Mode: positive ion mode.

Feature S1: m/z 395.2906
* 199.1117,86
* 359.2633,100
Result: The ion is C22H39N2O4+. This scan alone may not settle the call. Much of the strong signal is not assigned to this ion. It comes off at 287 s.

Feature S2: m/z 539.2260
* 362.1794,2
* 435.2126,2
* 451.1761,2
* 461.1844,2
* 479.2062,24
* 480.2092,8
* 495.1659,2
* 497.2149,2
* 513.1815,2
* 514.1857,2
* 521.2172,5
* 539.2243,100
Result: C28H36NaO9+; most likely C28H36O9 as [M+Na]+. No structure assigned. (p = 0.84). It comes off at 288 s.
Annotated peaks: 451.1761 = C26H27O7+ (loss of C2H9NaO2) | 521.2172 = C28H34NaO8+ (loss of H2O) | 539.2243 = precursor

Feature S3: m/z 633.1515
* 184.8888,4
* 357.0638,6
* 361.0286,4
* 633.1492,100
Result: Reads as siloxane background ion. This scan alone may not settle the call. (p = 0.93). It comes off at 540 s.

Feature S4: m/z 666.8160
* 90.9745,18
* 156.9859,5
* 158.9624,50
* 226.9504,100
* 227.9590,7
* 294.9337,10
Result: Reads as inorganic or metal-containing ion. (p = 0.80). It comes off at 695 s.

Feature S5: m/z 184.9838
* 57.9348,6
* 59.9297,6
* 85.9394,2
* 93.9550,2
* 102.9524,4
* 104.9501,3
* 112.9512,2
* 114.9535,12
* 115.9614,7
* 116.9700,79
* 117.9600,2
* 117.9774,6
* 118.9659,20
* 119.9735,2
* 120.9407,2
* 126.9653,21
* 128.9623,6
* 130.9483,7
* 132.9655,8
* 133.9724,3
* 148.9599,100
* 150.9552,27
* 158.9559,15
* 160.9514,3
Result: Reads as inorganic or metal-containing ion. (p = 0.80). It comes off at 732 s.

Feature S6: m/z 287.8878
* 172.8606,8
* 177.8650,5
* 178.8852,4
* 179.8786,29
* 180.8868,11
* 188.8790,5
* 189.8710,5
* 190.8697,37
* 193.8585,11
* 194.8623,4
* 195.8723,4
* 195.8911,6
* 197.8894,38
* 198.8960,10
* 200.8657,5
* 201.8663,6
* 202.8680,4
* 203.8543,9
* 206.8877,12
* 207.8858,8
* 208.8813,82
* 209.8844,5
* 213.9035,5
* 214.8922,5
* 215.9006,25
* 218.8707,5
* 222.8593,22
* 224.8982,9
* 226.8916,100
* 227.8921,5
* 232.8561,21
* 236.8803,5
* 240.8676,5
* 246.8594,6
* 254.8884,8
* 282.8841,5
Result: Reads as inorganic or metal-containing ion. (p = 0.80). It comes off at 741 s.

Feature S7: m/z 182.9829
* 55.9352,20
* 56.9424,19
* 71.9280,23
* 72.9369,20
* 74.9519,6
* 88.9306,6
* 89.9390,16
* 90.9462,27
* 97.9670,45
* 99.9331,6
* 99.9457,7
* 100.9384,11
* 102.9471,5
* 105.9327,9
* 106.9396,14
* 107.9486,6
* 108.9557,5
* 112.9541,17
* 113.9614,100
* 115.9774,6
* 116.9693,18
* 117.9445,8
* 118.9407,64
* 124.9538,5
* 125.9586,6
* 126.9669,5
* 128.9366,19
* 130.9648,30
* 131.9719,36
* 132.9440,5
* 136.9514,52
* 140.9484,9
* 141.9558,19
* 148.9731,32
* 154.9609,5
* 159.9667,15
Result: Reads as inorganic or metal-containing ion. (p = 0.80). It comes off at 744 s.

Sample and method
Source: Homo sapiens
Mass spectrometer: impact
Treatment: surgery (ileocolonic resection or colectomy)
Clinical group: Crohn's disease
Material: feces
Study: SEED Grants - IBD Fecal
Keywords: GNPS, IBD, Fecal, Metabolomics
